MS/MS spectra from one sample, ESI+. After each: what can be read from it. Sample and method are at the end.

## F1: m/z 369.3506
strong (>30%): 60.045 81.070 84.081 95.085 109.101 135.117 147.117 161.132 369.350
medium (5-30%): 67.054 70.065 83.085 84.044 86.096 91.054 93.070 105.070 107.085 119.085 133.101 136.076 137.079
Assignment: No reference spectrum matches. No formula scored well. Fragments with one fitting formula: 161.132 C12H17+, 147.117 C11H15+, 136.076 C8H10NO+, 135.117 C10H15+, 133.101 C10H13+, 119.085 C9H11+, 109.101 C8H13+, 107.085 C8H11+, 105.070 C8H9+, 95.085 C7H11+, 93.070 C7H9+, 91.054 C7H7+, 86.096 C5H12N+, 84.081 C5H10N+, 84.044 C4H6NO+, 83.085 C6H11+, 81.070 C6H9+, 70.065 C4H8N+, 67.054 C5H7+, 60.045 C2H6NO+. Elutes at 88 s.

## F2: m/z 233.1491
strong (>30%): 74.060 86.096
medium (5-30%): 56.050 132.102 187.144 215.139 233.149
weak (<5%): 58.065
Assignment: Likely formula C10H20N2O4 ([M+H]+, ion C10H21N2O4+). Class: Carboxylic acids and derivatives. Elutes at 98 s.
Candidates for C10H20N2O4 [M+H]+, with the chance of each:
  0.30 Threonylleucine, CC(C)CC(NC(=O)C(N)C(C)O)C(=O)O
  0.10 Thr-Ile, CCC(C)C(NC(=O)C(N)C(C)O)C(=O)O
  0.60 not listed
Peaks:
  56.050 C3H6N+ loss of C7H15NO4
  58.065 C3H8N+ loss of C7H13NO4
  74.060 C3H8NO+ loss of C7H13NO3
  86.096 C5H12N+ loss of C5H9NO4
  132.102 C6H14NO2+ loss of C4H7NO2
  187.144 C9H19N2O2+ loss of CH2O2
  215.139 C10H19N2O3+ loss of H2O
  233.149 C10H21N2O4+ precursor

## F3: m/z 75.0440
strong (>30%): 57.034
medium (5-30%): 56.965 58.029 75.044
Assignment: Likely formula C3H6O2 ([M+H]+, ion C3H7O2+). Elutes at 96 s.
Candidates, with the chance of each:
  0.21 propionate, CCC(=O)O as [M+H]+
  0.13 Reuterin, O=CCCO as [M+H]+
  0.11 Hydroxyacetone, CC(=O)CO as [M+H]+
  0.05 Glycerol, OCC(O)CO as [M+H-H2O]+
  0.50 not listed
Peaks:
  57.034 C3H5O+ loss of H2O
  75.044 C3H7O2+ precursor

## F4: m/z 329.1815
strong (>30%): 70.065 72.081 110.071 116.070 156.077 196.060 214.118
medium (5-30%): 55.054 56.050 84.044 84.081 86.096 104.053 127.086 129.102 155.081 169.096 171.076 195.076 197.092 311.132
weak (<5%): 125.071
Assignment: Tentatively Val-Asn-Pro, CC(C)C(N)C(=O)NC(CC(N)=O)C(=O)N1CCCC1C(=O)O or a related isomer (C14H24N4O5, [M+H]+). Elutes at 97 s.
Candidates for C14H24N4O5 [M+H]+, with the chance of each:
  0.38 Val-Asn-Pro, CC(C)C(N)C(=O)NC(CC(N)=O)C(=O)N1CCCC1C(=O)O
  0.62 not listed
Peaks:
  55.054 C4H7+
  56.050 C3H6N+
  70.065 C4H8N+
  72.081 C4H10N+
  84.044 C4H6NO+
  84.081 C5H10N+
  86.096 C5H12N+
  110.071 C5H8N3+
  116.070 C5H10NO2+
  125.071 C6H9N2O+
  127.086 C6H11N2O+
  129.102 C6H13N2O+
  155.081 C7H11N2O2+ loss of C7H14N2O3
  156.077 C6H10N3O2+ loss of C8H15NO3
  169.096 C8H13N2O2+ loss of C6H12N2O3
  171.076 C7H11N2O3+ loss of C7H14N2O2
  195.076 C9H11N2O3+ loss of C5H14N2O2
  196.060 C9H10NO4+ loss of C5H15N3O
  197.092 C9H13N2O3+ loss of C5H12N2O2
  214.118 C9H16N3O3+ loss of C5H9NO2

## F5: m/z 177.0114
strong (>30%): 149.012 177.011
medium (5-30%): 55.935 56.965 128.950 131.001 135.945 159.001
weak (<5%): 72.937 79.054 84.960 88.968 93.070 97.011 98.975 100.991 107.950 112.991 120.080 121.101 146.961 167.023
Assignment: The ion is C8H5N2OS+. May be an in-source fragment. Some main peaks are unassigned, so the spectrum may be mixed. Elutes at 101 s.

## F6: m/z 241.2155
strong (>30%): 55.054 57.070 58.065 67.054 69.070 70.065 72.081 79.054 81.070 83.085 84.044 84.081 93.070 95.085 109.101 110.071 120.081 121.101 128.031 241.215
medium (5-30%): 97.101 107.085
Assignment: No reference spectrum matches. No formula scored well. Fragments with one fitting formula: 109.101 C8H13+, 97.101 C7H13+, 95.085 C7H11+, 83.085 C6H11+, 81.070 C6H9+, 69.070 C5H9+, 67.054 C5H7+, 57.070 C4H9+, 55.054 C4H7+. Elutes at 92 s.

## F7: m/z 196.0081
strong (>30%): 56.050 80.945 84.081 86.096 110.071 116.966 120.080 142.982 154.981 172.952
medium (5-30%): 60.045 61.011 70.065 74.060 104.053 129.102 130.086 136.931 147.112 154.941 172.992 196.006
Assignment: Reads as metal adduct ion. Elutes at 88 s.

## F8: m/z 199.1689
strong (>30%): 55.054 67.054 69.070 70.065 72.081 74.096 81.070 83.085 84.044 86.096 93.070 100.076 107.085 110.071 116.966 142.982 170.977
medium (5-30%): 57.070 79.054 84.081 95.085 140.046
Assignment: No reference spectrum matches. No formula scored well. Fragments with one fitting formula: 95.085 C7H11+, 83.085 C6H11+, 81.070 C6H9+, 69.070 C5H9+, 67.054 C5H7+, 57.070 C4H9+, 55.054 C4H7+. Elutes at 101 s.

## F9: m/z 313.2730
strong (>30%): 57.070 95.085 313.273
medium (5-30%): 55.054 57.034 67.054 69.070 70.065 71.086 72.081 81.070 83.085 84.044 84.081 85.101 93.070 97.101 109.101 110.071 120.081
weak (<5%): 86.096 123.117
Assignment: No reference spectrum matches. No formula scored well. Fragments with one fitting formula: 123.117 C9H15+, 110.071 C5H8N3+, 109.101 C8H13+, 97.101 C7H13+, 95.085 C7H11+, 93.070 C7H9+, 86.096 C5H12N+, 85.101 C6H13+, 84.081 C5H10N+, 84.044 C4H6NO+, 83.085 C6H11+, 81.070 C6H9+, 72.081 C4H10N+, 71.086 C5H11+, 70.065 C4H8N+, 69.070 C5H9+, 67.054 C5H7+, 57.070 C4H9+, 57.034 C3H5O+, 55.054 C4H7+. Elutes at 98 s.

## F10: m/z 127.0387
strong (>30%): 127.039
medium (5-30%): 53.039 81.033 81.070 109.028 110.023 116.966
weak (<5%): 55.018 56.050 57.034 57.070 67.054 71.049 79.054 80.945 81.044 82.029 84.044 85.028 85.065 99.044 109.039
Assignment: The ion is C6H7O3+. Elutes at 91 s.

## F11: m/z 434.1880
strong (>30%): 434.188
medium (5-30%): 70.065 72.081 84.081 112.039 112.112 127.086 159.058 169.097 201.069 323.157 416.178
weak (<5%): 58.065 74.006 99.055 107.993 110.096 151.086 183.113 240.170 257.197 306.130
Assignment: Likely formula C17H31N5O4S2 ([M+H]+, ion C17H32N5O4S2+). Class: Carboxylic acids and derivatives. Elutes at 92 s.
Peaks:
  58.065 C3H8N+
  70.065 C4H8N+
  72.081 C4H10N+
  74.006 C2H4NS+
  84.081 C5H10N+
  99.055 C4H7N2O+
  107.993 C2H6NS2+
  110.096 C7H12N+
  112.039 C5H6NO2+
  112.112 C7H14N+
  127.086 C6H11N2O+
  151.086 C8H11N2O+
  159.058 C6H11N2OS+
  169.097 C8H13N2O2+
  183.113 C9H15N2O2+
  240.170 C12H22N3O2+ loss of C5H10N2O2S2
  257.197 C12H25N4O2+ loss of C5H7NO2S2
  306.130 C12H24N3O2S2+ loss of C5H8N2O2
  323.157 C12H27N4O2S2+ loss of C5H5NO2
  416.178 C17H30N5O3S2+ loss of H2O
  434.188 C17H32N5O4S2+ precursor

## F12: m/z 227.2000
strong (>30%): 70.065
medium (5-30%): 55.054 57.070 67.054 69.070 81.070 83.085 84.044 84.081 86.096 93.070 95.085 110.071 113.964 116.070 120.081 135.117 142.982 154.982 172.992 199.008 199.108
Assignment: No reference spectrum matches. No formula scored well. Fragments with one fitting formula: 95.085 C7H11+, 83.085 C6H11+, 81.070 C6H9+, 69.070 C5H9+, 67.054 C5H7+, 57.070 C4H9+, 55.054 C4H7+. Elutes at 94 s.

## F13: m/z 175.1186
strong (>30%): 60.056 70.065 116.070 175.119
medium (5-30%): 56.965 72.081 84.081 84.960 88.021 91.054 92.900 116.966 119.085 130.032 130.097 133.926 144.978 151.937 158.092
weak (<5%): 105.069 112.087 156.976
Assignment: Tentatively Arginine, NC(N)=NCCCC(N)C(=O)O (C6H14N4O2, [M+H]+). Class: Carboxylic acids and derivatives. Elutes at 89 s.
Candidates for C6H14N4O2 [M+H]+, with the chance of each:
  0.65 Arginine, NC(N)=NCCCC(N)C(=O)O
  0.35 not listed
Peaks:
  70.065 C4H8N+ loss of C2H7N3O2
  72.081 C4H10N+ loss of C2H5N3O2
  84.081 C5H10N+ loss of CH5N3O2
  112.087 C5H10N3+ loss of CH5NO2
  116.070 C5H10NO2+ loss of CH5N3
  130.097 C5H12N3O+ loss of CH3NO
  158.092 C6H12N3O2+ loss of NH3
  175.119 C6H15N4O2+ precursor

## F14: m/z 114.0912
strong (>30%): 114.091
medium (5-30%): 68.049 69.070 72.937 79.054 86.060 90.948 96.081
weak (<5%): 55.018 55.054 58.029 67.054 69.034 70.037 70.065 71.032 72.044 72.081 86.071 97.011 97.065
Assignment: Likely formula C6H11NO ([M+H]+, ion C6H12NO+). Elutes at 99 s.
Candidates, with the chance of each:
  0.06 Caprolactam, OC1=NCCCCC1 as [M+H]+
  0.04 Aminocaproic acid, NCCCCCC(=O)O as [M+H-H2O]+
  0.04 Leucine, CC(C)CC(N)C(=O)O as [M+H-H2O]+
  0.03 3-iminohexan-2-one, CCCC(=N)C(C)=O as [M+H]+
  0.83 not listed
Peaks:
  55.018 C3H3O+ loss of C3H9N
  55.054 C4H7+ loss of C2H5NO
  58.029 C2H4NO+ loss of C4H8
  67.054 C5H7+ loss of CH5NO
  68.049 C4H6N+ loss of C2H6O
  69.034 C4H5O+ loss of C2H7N
  69.070 C5H9+ loss of CH3NO
  70.065 C4H8N+ loss of C2H4O
  72.044 C3H6NO+ loss of C3H6
  72.081 C4H10N+ loss of C2H2O
  79.054 C6H7+ loss of H2O + NH3
  86.060 C4H8NO+ loss of C2H4
  96.081 C6H10N+ loss of H2O
  97.065 C6H9O+ loss of NH3
  114.091 C6H12NO+ precursor

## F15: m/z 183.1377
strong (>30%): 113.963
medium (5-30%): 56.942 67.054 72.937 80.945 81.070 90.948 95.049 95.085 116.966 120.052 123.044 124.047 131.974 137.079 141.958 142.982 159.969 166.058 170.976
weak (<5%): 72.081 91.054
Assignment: Best ion formula, uncertain: C11H19O2+. May be an in-source fragment. Some main peaks are unassigned, so the spectrum may be mixed. Elutes at 100 s.

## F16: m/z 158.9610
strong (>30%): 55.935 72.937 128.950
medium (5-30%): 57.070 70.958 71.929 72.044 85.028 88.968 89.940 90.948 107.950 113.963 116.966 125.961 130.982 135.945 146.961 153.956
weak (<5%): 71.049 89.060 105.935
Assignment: Probably not a sample metabolite as such: iron adduct ion, FeC3H5NO3+. Elutes at 92 s.

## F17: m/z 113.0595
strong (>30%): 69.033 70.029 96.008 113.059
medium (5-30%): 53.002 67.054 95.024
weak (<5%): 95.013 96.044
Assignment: The ion is C6H9O2+. Elutes at 94 s.

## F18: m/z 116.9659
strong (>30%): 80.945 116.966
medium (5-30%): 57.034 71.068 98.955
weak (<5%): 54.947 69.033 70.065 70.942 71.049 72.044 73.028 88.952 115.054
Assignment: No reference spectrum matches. No formula scored well. Neutral losses: H2O to 98.955, 2 H2O to 80.945. Elutes at 98 s.

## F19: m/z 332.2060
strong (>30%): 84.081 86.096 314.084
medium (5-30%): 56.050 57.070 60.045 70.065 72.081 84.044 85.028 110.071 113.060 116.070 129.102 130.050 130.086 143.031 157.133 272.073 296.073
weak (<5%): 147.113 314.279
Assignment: Likely formula C16H29NO6 ([M+H]+, ion C16H30NO6+). Elutes at 93 s.
Candidates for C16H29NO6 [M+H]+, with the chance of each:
  0.16 3-hydroxyundecanoyl glutamic acid, CCCCCCCCC(O)CC(=O)NC(CCC(=O)O)C(=O)O (in silico)
  0.84 not listed
Peaks:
  56.050 C3H6N+
  57.070 C4H9+
  60.045 C2H6NO+
  70.065 C4H8N+
  72.081 C4H10N+
  84.044 C4H6NO+
  84.081 C5H10N+
  85.028 C4H5O2+
  86.096 C5H12N+
  113.060 C6H9O2+
  116.070 C5H10NO2+
  130.050 C5H8NO3+
  130.086 C6H12NO2+

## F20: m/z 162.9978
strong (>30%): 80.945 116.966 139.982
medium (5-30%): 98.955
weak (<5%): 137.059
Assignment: Reads as inorganic or metal-containing ion. A better scan would help confirm this. Elutes at 95 s.

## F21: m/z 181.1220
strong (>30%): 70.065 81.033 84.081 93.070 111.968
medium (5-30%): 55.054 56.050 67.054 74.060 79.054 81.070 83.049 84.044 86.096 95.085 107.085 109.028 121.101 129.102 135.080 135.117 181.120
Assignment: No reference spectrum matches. No formula scored well. Neutral losses: CH2O2 to 135.117, C2H6O to 135.080, C2H4O2 to 121.101. Fragments with one fitting formula: 135.117 C10H15+, 135.080 C9H11O+, 121.101 C9H13+, 109.028 C6H5O2+, 107.085 C8H11+, 95.085 C7H11+, 93.070 C7H9+, 86.096 C5H12N+, 83.049 C5H7O+, 81.070 C6H9+, 81.033 C5H5O+, 79.054 C6H7+, 67.054 C5H7+, 55.054 C4H7+. Elutes at 101 s.

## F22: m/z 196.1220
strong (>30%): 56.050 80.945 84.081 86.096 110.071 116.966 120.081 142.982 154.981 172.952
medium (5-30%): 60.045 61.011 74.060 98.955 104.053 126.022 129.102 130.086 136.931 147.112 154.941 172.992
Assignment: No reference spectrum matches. No formula scored well. Fragments with one fitting formula: 130.086 C6H12NO2+, 129.102 C6H13N2O+, 120.081 C8H10N+, 86.096 C5H12N+, 74.060 C3H8NO+, 60.045 C2H6NO+. Elutes at 88 s.

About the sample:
MS platform: Q Exactive
Preparation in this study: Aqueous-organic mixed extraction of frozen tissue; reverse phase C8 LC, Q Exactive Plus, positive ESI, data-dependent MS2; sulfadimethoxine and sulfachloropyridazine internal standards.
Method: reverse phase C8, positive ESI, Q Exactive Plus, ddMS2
Run type: pooled QC
Title: Mice GIMap Large-Intestine Positive
Repository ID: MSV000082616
